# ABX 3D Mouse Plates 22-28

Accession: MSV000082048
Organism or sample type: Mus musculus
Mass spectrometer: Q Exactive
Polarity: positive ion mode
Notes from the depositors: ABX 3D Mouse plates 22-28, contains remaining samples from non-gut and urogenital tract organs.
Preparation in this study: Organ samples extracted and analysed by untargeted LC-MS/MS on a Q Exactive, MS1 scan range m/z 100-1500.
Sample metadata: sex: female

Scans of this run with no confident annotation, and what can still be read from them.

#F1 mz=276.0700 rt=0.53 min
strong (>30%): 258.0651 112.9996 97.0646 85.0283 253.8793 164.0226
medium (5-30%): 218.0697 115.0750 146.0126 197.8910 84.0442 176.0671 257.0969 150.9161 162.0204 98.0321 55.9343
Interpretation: By mass alone: 115.0750 C6H11O2+, 97.0646 C6H9O+, 85.0283 C4H5O2+, 84.0442 C4H6NO+.

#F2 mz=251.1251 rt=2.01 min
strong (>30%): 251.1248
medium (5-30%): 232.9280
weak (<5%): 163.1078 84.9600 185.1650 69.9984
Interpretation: Tentative composition C12H20NaO4+.

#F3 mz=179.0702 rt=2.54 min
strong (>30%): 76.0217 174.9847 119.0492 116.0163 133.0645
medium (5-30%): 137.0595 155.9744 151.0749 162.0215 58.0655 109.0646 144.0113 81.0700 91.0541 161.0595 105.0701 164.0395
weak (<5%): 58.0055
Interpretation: Losses from the precursor: CO to 151.0749, C2H2O to 137.0595, CH2O2 to 133.0645, C2H4O2 to 119.0492. By mass alone: 109.0646 C7H9O+, 105.0701 C8H9+, 91.0541 C7H7+, 81.0700 C6H9+, 58.0655 C3H8N+.
